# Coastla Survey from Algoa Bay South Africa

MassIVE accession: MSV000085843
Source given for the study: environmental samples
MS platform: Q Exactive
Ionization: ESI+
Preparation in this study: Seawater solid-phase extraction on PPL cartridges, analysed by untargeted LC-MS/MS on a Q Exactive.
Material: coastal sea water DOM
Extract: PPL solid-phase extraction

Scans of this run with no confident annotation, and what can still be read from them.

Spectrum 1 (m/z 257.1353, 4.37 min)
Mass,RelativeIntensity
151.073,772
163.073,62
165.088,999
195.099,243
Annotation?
Ion formula probably C9H17N6O3+.
Candidates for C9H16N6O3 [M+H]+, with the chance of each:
  11% COCNc1nc(NCC=O)nc(NCOC)n1
  5% N-[4,6-bis(methoxymethylamino)-1,3,5-triazin-2-yl]acetamide, COCNc1nc(NCOC)nc(NC(C)=O)n1
  84% other
Assigned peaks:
  163.073 = C6H7N6+ loss of C3H10O3
  165.088 = C6H9N6+ loss of C3H8O3
  195.099 = C7H11N6O+ loss of C2H6O2

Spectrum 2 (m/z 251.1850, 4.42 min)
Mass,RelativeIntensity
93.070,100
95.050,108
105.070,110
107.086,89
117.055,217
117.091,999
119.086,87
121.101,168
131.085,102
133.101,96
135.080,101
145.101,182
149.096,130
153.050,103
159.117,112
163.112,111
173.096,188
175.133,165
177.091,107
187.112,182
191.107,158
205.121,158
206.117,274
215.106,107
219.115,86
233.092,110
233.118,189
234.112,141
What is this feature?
Low-mass fragments fit 119.086 C9H11+, 117.091 C6H13O2+, 107.086 C8H11+, 105.070 C8H9+, 93.070 C7H9+. Candidate ion formulas, none certain: C12H27O5+, score 0.35.

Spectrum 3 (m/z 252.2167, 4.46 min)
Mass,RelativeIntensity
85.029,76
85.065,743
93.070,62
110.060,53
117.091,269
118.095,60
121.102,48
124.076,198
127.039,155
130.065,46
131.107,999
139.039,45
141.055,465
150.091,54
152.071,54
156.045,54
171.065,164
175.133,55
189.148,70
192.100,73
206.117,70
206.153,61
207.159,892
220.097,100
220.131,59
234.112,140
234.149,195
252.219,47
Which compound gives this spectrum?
Likely formula C12H26O4 ([M+NH4]+, ion C12H30NO4+). A better scan would help confirm this.
Assigned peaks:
  85.029 = C4H5O2+
  85.065 = C5H9O+
  93.070 = C7H9+
  117.091 = C6H13O2+
  121.102 = C9H13+
  131.107 = C7H15O2+
  175.133 = C9H19O3+ loss of C3H11NO
  189.148 = C10H21O3+ loss of C2H9NO
  207.159 = C10H23O4+ loss of C2H7N
  252.219 = C12H30NO4+ precursor

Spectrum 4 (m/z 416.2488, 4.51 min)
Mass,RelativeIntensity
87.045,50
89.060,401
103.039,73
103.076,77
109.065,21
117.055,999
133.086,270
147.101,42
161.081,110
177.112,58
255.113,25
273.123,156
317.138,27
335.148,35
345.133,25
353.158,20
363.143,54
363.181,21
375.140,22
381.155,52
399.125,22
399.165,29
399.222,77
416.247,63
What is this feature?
Tentatively COC(=O)COCCOCCOCCOCCOCCOCCOCCO or a related isomer (C17H34O10, [M+NH4]+). Class: Carboxylic acids and derivatives.
Candidates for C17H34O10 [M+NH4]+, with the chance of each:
  38% COC(=O)COCCOCCOCCOCCOCCOCCOCCO
  62% other
Assigned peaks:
  87.045 = C4H7O2+
  89.060 = C4H9O2+
  103.039 = C4H7O3+
  103.076 = C5H11O2+
  117.055 = C5H9O3+
  147.101 = C7H15O3+
  161.081 = C7H13O4+
  177.112 = C8H17O4+
  399.222 = C17H35O10+ loss of NH3
  416.247 = C17H38NO10+ precursor

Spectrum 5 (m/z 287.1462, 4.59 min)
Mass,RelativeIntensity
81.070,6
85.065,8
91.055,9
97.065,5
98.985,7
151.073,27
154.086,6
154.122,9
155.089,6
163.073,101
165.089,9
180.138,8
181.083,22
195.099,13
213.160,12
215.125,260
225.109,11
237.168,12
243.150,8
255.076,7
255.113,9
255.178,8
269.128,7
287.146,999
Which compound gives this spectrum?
Likely formula C12H24O6 ([M+Na]+, ion C12H24NaO6+). A better scan would help confirm this.
Candidates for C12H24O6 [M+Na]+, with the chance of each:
  39% 3-[2-[2-(2-propoxyethoxy)ethoxy]ethoxy]propanoic acid, CCCOCCOCCOCCOCCC(=O)O
  61% other
Assigned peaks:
  151.073 = C7H12NaO2+
  181.083 = C8H14NaO3+
  195.099 = C9H16NaO3+ loss of C3H8O3
  215.125 = C9H20NaO4+ loss of C3H4O2
  225.109 = C10H18NaO4+ loss of C2H6O2
  287.146 = C12H24NaO6+ precursor

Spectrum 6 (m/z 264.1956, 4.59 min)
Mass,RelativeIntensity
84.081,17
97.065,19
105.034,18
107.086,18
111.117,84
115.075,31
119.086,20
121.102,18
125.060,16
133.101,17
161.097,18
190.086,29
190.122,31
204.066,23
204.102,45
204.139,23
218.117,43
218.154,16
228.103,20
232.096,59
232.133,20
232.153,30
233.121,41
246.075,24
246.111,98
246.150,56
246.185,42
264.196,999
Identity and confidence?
Ion formula C16H26NO2+; adduct and structure open.

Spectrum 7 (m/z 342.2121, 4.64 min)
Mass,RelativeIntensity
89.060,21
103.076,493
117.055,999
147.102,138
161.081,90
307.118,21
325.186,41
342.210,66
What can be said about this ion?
Tentatively COCCOCCOCCOCCOCCOCC(=O)OC (C14H28O8, [M+NH4]+).
Candidates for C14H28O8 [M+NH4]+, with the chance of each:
  62% COCCOCCOCCOCCOCCOCC(=O)OC
  38% other
Assigned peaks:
  103.076 = C5H11O2+
  117.055 = C5H9O3+
  147.102 = C7H15O3+
  161.081 = C7H13O4+
  325.186 = C14H29O8+ loss of NH3
  342.210 = C14H32NO8+ precursor

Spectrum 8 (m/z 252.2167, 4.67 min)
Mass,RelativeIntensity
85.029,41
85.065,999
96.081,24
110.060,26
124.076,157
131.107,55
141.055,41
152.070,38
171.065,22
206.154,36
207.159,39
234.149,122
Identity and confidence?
Ion formula probably C12H30NO4+. A better scan would help confirm this.
Assigned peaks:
  85.029 = C4H5O2+
  85.065 = C5H9O+
  131.107 = C7H15O2+
